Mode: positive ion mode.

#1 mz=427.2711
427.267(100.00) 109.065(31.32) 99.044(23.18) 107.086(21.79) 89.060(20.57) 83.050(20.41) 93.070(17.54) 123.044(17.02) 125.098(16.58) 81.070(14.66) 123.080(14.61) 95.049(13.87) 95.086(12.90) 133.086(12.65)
Low-mass fragments fit 133.086 C6H13O3+, 123.080 C8H11O+, 123.044 C7H7O2+, 109.065 C7H9O+, 107.086 C8H11+, 99.044 C5H7O2+, 95.086 C7H11+, 95.049 C6H7O+, 93.070 C7H9+, 89.060 C4H9O2+, 83.050 C5H7O+, 81.070 C6H9+. Commonly read as 133.086 (polyethylene glycol unit), 89.060 (polyethylene glycol unit), though other structures fit. Observed at 219 s.

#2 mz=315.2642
254.211(100.00)[C15H28NO2+] 198.185(42.99)[C12H24NO+] 255.214(21.09) 315.264(15.44)[precursor] 112.076(9.42)[C6H10NO+] 197.153(4.58)[C12H21O2+]
Ion formula probably C17H35N2O3+. This scan alone may not settle the call. (p = 0.88). Observed at 215 s.
Candidates for C17H34N2O3 [M+H]+, with the chance of each: 2-[3-(decanoylamino)propyl-dimethylazaniumyl]acetate, CCCCCCCCCC(=O)NCCC[N+](C)(C)CC(=O)[O-] (0.43); not listed (0.57)

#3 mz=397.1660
245.117(100.00)[C15H17O3+] 175.039(88.23)[C10H7O3+] 334.273(76.90) 397.165(61.13)[precursor] 123.044(57.37)[C7H7O2+] 327.086(46.22)[C18H15O6+] 212.164(29.54) 147.044(28.98)[C9H7O2+] 379.331(28.96) 177.054(20.28)[C10H9O3+] 335.277(20.10) 165.054(19.14)[C9H9O3+] 246.120(17.96) 352.284(17.08)
Ion formula probably C23H25O6+. (p = 0.68). Observed at 236 s.

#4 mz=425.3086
117.091(100.00)[C6H13O2+] 109.065(33.13)[C7H9O+] 99.044(31.03)[C5H7O2+] 175.133(31.01)[C9H19O3+] 366.264(23.58) 89.060(23.07)[C4H9O2+] 83.050(21.56)[C5H7O+] 107.086(20.81)[C8H11+] 123.044(19.95)[C7H7O2+] 99.081(19.58)[C6H11O+] 125.096(17.64)[C8H13O+] 275.127(16.26) 93.070(16.10)[C7H9+] 81.070(15.67)[C6H9+]
Ion formula probably C21H45O8+. This scan alone may not settle the call. (p = 0.71). Observed at 217 s.

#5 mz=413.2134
413.214(100.00)[precursor] 336.289(11.47) 125.096(9.17)[C8H13O+] 99.044(7.21)[C5H7O2+] 151.039(6.09)[C8H7O3+] 107.086(6.06)[C8H11+] 123.044(5.69)[C7H7O2+] 89.060(5.39)[C4H9O2+] 303.085(4.73) 263.168(4.51) 95.087(4.40) 109.065(4.08)[C7H9O+] 93.070(3.98)[C7H9+] 81.070(3.95)[C6H9+]
Ion formula probably C19H34NaO8+. Another ion of the same compound would help confirm this. (p = 0.71). Observed at 216 s.

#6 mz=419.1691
330.109(100.00)[C18H18O6+•] 315.086(62.79)[C17H15O6+] 167.070(53.08)[C9H11O3+] 331.113(28.00) 205.086(26.76)[C12H13O3+] 217.086(25.12)[C13H13O3+] 173.060(18.52)[C11H9O2+] 383.148(15.72)[C22H23O6+] 316.089(14.25) 247.096(14.10)[C14H15O4+] 351.122(10.71)[C21H19O5+] 343.117(9.35)[C19H19O6+] 107.049(8.99)[C7H7O+] 145.065(6.38)[C10H9O+]
Likely syringaresinol, COc1cc(C2OCC3C(c4cc(OC)c(O)c(OC)c4)OCC23)cc(OC)c1O or a close isomer (C22H26O8, [M+H]+). (p = 0.80). Observed at 197 s.
Candidates for C22H26O8 [M+H]+, with the chance of each: syringaresinol, COc1cc(C2OCC3C(c4cc(OC)c(O)c(OC)c4)OCC23)cc(OC)c1O (0.33); not listed (0.67)

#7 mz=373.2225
242.175(100.00) 83.086(73.63)[C6H11+] 125.096(43.43)[C8H13O+] 97.102(40.43)[C7H13+] 175.096(39.33)[C8H15O4+] 111.081(37.35)[C7H11O+] 373.222(35.13)[precursor] 189.112(20.10)[C9H17O4+] 107.086(17.44)[C8H11+] 245.138(16.43)[C12H21O5+] 157.086(14.75)[C8H13O3+] 129.091(14.50)[C7H13O2+] 79.055(12.16)[C6H7+] 93.070(10.98)[C7H9+]
Ion formula probably C19H33O7+. This scan alone may not settle the call. (p = 0.80). Observed at 214 s.

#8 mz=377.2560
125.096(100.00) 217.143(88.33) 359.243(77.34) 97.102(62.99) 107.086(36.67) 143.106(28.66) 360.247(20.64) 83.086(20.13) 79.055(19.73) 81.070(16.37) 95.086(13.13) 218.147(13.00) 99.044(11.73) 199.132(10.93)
Low-mass fragments fit 143.106 C8H15O2+, 125.096 C8H13O+, 107.086 C8H11+, 99.044 C5H7O2+, 97.102 C7H13+, 95.086 C7H11+, 83.086 C6H11+, 81.070 C6H9+, 79.055 C6H7+. Observed at 218 s.

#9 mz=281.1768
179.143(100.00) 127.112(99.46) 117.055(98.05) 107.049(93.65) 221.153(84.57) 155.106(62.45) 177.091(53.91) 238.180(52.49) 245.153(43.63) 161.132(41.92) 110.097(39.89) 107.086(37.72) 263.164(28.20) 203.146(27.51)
Low-mass fragments fit 161.132 C12H17+, 117.055 C5H9O3+, 110.097 C7H12N+, 107.086 C8H11+, 107.049 C7H7O+. Observed at 206 s.

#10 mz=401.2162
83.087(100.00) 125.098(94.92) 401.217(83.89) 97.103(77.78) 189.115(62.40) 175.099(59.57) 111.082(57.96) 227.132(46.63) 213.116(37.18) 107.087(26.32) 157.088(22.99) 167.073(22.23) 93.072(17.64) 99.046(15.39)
Ion formula probably C20H33O8+. Another ion of the same compound would help confirm this. Much of the strong signal is not assigned to this ion. Observed at 231 s.

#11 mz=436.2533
245.138(100.00)[C12H21O5+] 231.122(91.41)[C11H19O5+] 227.127(81.79)[C12H19O4+] 213.112(69.87)[C11H17O4+] 401.216(66.31)[C20H33O8+] 189.112(55.76)[C9H17O4+] 175.096(55.66)[C8H15O4+] 125.096(43.16)[C8H13O+] 83.086(35.40)[C6H11+] 383.206(25.34)[C20H31O7+] 97.101(24.90)[C7H13+] 111.081(24.55)[C7H11O+] 157.086(21.75)[C8H13O3+] 402.220(19.23)
Ion formula probably C20H38NO9+. Observed at 226 s.

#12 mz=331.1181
331.117(100.00)[precursor] 137.060(40.77)[C8H9O2+] 167.070(39.77)[C9H11O3+] 216.195(26.10) 186.185(22.16) 288.099(14.43)[C16H16O5+•] 211.075(11.01)[C14H11O2+] 95.087(9.59) 312.289(9.23) 149.059(8.45)[C9H9O2+] 271.096(8.37)[C16H15O4+] 183.083(8.30) 314.268(7.85) 81.071(6.93)
Ion C18H19O6+, likely [M+H]+ of C18H18O6; structure open. (p = 0.78). Observed at 236 s.

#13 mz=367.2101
99.044(100.00)[C5H7O2+] 367.210(98.24)[precursor] 109.065(38.33)[C7H9O+] 165.091(37.60)[C10H13O2+] 117.091(30.35)[C6H13O2+] 123.080(25.85)[C8H11O+] 93.070(23.80)[C7H9+] 183.101(19.81)[C10H15O3+] 137.096(19.80)[C9H13O+] 107.086(18.03)[C8H11+] 349.201(17.86)[C20H29O5+] 125.060(16.21)[C7H9O2+] 119.086(15.77)[C9H11+] 95.049(15.48)[C6H7O+]
Ion formula probably C20H31O6+. This scan alone may not settle the call. (p = 0.82). Observed at 198 s.

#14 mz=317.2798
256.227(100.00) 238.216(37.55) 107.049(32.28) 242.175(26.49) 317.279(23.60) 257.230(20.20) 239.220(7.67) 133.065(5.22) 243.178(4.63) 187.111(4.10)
Low-mass fragments fit 107.049 C7H7O+. Ranked ion formulas (unconfirmed): C17H37N2O3+ (score 0.22, explains 71%). Observed at 192 s.

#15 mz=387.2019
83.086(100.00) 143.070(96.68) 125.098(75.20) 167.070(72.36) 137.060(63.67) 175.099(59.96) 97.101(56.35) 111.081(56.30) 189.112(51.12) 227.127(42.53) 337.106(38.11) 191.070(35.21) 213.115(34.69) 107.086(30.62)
Low-mass fragments fit 143.070 C7H11O3+, 111.081 C7H11O+, 107.086 C8H11+, 97.101 C7H13+, 83.086 C6H11+. Observed at 213 s.

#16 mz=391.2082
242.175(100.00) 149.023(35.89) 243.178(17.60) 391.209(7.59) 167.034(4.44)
Ion formula probably C20H32NaO6+. This scan alone may not settle the call. Observed at 209 s.

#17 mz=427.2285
427.230(100.00)[precursor] 211.094(11.83)[C9H16NaO4+] 89.060(7.20)[C4H9O2+] 267.120(4.53)[C12H20NaO5+] 133.086(3.90)[C6H13O3+] 217.143(3.88)[C11H21O4+] 239.125(3.73)[C11H20NaO4+] 125.096(3.43)[C8H13O+] 97.101(2.78)[C7H13+] 107.086(2.45)[C8H11+] 123.044(2.34)[C7H7O2+] 81.071(2.00) 80.056(1.77) 93.070(1.76)[C7H9+]
Ion formula probably C20H36NaO8+. Observed at 229 s.

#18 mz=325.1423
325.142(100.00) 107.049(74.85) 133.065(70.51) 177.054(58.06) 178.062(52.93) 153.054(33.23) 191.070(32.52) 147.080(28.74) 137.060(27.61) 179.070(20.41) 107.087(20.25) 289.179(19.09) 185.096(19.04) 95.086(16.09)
Ranked ion formulas (unconfirmed): C20H21O4+ (score 0.61, explains 84%). Under C20H21O4+: assigned ions: 191.070 C11H11O3+, 185.096 C13H13O+, 179.070 C10H11O3+, 177.054 C10H9O3+, 153.054 C8H9O3+, 147.080 C10H11O+, 137.060 C8H9O2+, 133.065 C9H9O+, 107.049 C7H7O+, 95.086 C7H11+. Observed at 223 s.

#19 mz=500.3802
117.091(100.00)[C6H13O2+] 175.133(45.14)[C9H19O3+] 89.060(18.04)[C4H9O2+] 85.029(17.94)[C4H5O2+] 233.174(16.50)[C12H25O4+] 115.076(12.54)[C6H11O2+] 145.049(11.92)[C6H9O4+] 99.044(10.30)[C5H7O2+] 133.086(9.44)[C6H13O3+] 118.096(7.76) 447.347(7.68) 483.354(7.07)[C24H51O9+] 127.039(6.85)[C6H7O3+] 99.081(6.23)[C6H11O+]
[M+NH4]+ of C24H50O9, probably PPG (8), CC(O)COC(C)COC(C)COC(C)COC(C)COC(C)COC(C)COC(C)CO. Likely class: Organooxygen compounds. (p = 0.71). Observed at 235 s.
Candidates for C24H50O9 [M+NH4]+, with the chance of each: PPG (8), CC(O)COC(C)COC(C)COC(C)COC(C)COC(C)COC(C)COC(C)CO (0.71); OCCCOCCCOCCCOCCCOCCCOCCCOCCCOCCCO (0.05); CC(O)COC(C)COC(C)COC(C)COCC(C)OCC(C)OCC(C)OCC(C)O (0.04); not listed (0.20)

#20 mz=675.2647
151.039(100.00)[C8H7O3+] 169.049(13.55)[C8H9O4+] 89.060(11.72)[C4H9O2+] 137.060(11.63)[C8H9O2+] 152.042(9.69) 313.091(7.93)[C14H17O8+] 133.086(7.87)[C6H13O3+] 181.049(6.48)[C9H9O4+] 163.075(5.65)[C10H11O2+]
[M+H]+ of C34H42O14; a weak lead is COc1cc(CC(CO)C(CO)Cc2ccc(OC3OC(COC(=O)c4ccc(O)c(OC)c4)C(O)C(O)C3O)c(OC)c2)ccc1O or something close to it. Likely class: Lignan glycosides. (p = 0.52). Observed at 194 s.
Candidates for C34H42O14 [M+H]+, with the chance of each: COc1cc(CC(CO)C(CO)Cc2ccc(OC3OC(COC(=O)c4ccc(O)c(OC)c4)C(O)C(O)C3O)c(OC)c2)ccc1O (0.41); not listed (0.59)

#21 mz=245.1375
183.174(100.00) 125.096(65.48)[C8H13O+] 189.112(53.91)[C9H17O4+] 97.102(50.44)[C7H13+] 245.137(48.80)[precursor] 184.178(23.55) 83.086(15.80)[C6H11+] 107.086(14.79)[C8H11+] 171.101(11.60)[C9H15O3+] 81.070(10.24)[C6H9+] 227.127(8.16) 126.099(7.40) 190.115(7.39) 109.101(7.27)[C8H13+]
Ion formula probably C12H21O5+. (p = 0.63). Observed at 237 s.

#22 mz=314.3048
314.305(100.00)[precursor] 95.086(5.91)[C7H11+] 125.096(5.84)[C8H13O+] 81.070(4.91)[C6H9+] 212.201(4.82)[C13H26NO+] 237.221(3.74)[C16H29O+] 109.101(3.54)[C8H13+] 83.086(3.22)[C6H11+] 149.060(2.61) 283.096(2.35) 85.065(2.27)[C5H9O+] 97.102(2.23)[C7H13+] 121.101(2.16)[C9H13+] 127.112(2.07)[C8H15O+]
Ion formula probably C19H40NO2+. (p = 0.82). Observed at 231 s.

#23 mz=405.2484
125.096(100.00)[C8H13O+] 189.112(85.89)[C9H17O4+] 217.143(74.56)[C11H21O4+] 97.101(73.58)[C7H13+] 245.138(68.21)[C12H21O5+] 387.237(49.15)[C20H35O7+] 227.127(37.30)[C12H19O4+] 107.086(25.37)[C8H11+] 171.101(21.08)[C9H15O3+] 83.086(19.91)[C6H11+] 369.227(19.89)[C20H33O6+] 388.240(15.23) 143.106(13.62)[C8H15O2+] 79.055(12.02)[C6H7+]
Ion formula probably C20H37O8+. Observed at 228 s.

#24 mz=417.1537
167.070(100.00)[C9H11O3+] 181.049(52.69)[C9H9O4+] 191.070(26.83)[C11H11O3+] 417.154(20.59)[precursor] 173.060(20.07)[C11H9O2+] 168.073(11.48) 387.143(9.63)[C21H23O7+] 233.081(9.46)[C13H13O4+] 99.044(8.45)[C5H7O2+] 205.086(7.10)[C12H13O3+] 89.060(6.49)[C4H9O2+] 182.053(6.37) 330.109(5.70) 107.049(5.44)[C7H7O+]
Tentatively Ciwujiatone, COc1cc(C(=O)C2COC(c3cc(OC)c(O)c(OC)c3)C2CO)cc(OC)c1O (C22H26O9, [M+H-H2O]+). Likely class: Furanoid lignans. (p = 0.56). Observed at 223 s.
Candidates for C22H26O9 [M+H-H2O]+, with the chance of each: Ciwujiatone, COc1cc(C(=O)C2COC(c3cc(OC)c(O)c(OC)c3)C2CO)cc(OC)c1O (0.56); COc1cc(C2OCC3C2COC3(O)c2cc(OC)c(O)c(OC)c2)cc(OC)c1O (in silico) (0.03); not listed (0.41)

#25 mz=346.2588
346.258(100.00)[precursor] 160.133(51.86)[C8H18NO2+] 173.117(44.04)[C9H17O3+] 211.136(32.76) 142.122(24.55)[C8H16NO+] 174.185(22.42)[C10H24NO+] 196.133(22.39) 232.154(22.35)[C11H22NO4+] 139.112(19.48)[C9H15O+] 155.109(16.91) 99.044(15.48)[C5H7O2+] 125.096(14.17)[C8H13O+] 99.081(14.16)[C6H11O+] 214.143(13.90)[C11H20NO3+]
Ion C18H36NO5+, likely [M+H]+ of C18H35NO5; structure open. (p = 0.86). Observed at 193 s.

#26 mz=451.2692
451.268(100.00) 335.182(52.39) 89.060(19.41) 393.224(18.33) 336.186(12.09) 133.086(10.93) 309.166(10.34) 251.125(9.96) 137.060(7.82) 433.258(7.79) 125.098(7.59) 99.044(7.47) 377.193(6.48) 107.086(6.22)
Low-mass fragments fit 137.060 C8H9O2+, 133.086 C6H13O3+, 107.086 C8H11+, 99.044 C5H7O2+, 89.060 C4H9O2+. Commonly read as 133.086 (polyethylene glycol unit), 89.060 (polyethylene glycol unit), though other structures fit. Observed at 219 s.

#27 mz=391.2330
149.023(100.00)[C8H5O3+] 373.222(47.78)[C19H33O7+] 83.086(40.62)[C6H11+] 125.096(36.96)[C8H13O+] 245.138(31.62)[C12H21O5+] 175.096(27.12)[C8H15O4+] 189.112(24.91)[C9H17O4+] 111.081(24.40)[C7H11O+] 97.102(24.01)[C7H13+] 227.127(18.23)[C12H19O4+] 129.091(15.39)[C7H13O2+] 217.143(15.12)[C11H21O4+] 355.211(14.53)[C19H31O6+] 107.086(13.78)[C8H11+]
Ion formula probably C19H35O8+. Observed at 217 s.

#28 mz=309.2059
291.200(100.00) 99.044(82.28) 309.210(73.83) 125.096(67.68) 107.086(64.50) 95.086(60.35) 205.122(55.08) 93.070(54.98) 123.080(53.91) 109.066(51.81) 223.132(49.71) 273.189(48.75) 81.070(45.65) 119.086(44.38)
Low-mass fragments fit 125.096 C8H13O+, 123.080 C8H11O+, 119.086 C9H11+, 107.086 C8H11+, 99.044 C5H7O2+, 95.086 C7H11+, 93.070 C7H9+, 81.070 C6H9+. Observed at 222 s.

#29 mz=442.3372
117.091(100.00)[C6H13O2+] 175.133(44.14)[C9H19O3+] 233.174(14.92)[C12H25O4+] 425.311(12.21)[C21H45O8+] 115.076(10.60)[C6H11O2+] 118.096(6.90) 268.190(6.58) 99.081(6.21)[C6H11O+] 125.098(5.94) 154.122(5.76)[C9H16NO+] 99.044(5.60)[C5H7O2+] 313.248(5.44) 176.136(5.16) 107.087(4.91)
Likely PPG (7), CC(O)COC(C)COC(C)COC(C)COC(C)COC(C)COC(C)CO or a close isomer (C21H44O8, [M+NH4]+). Likely class: Organooxygen compounds. (p = 0.80). Observed at 215 s.
Candidates for C21H44O8 [M+NH4]+, with the chance of each: PPG (7), CC(O)COC(C)COC(C)COC(C)COC(C)COC(C)COC(C)CO (0.44); OCCCOCCCOCCCOCCCOCCCOCCCOCCCO (0.10); CC(O)COCC(C)OCC(C)OCC(C)OCC(C)OCC(C)OCC(C)O (0.07); not listed (0.39)

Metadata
Source given for the study: environmental samples
Mass spectrometer: Q Exactive
Extract: 50% ethanol swab
Material: surface swab
Setting: roommates apartment
Study: MS Human Habitat Group 4
Keywords: Room, floor, furniture, environment
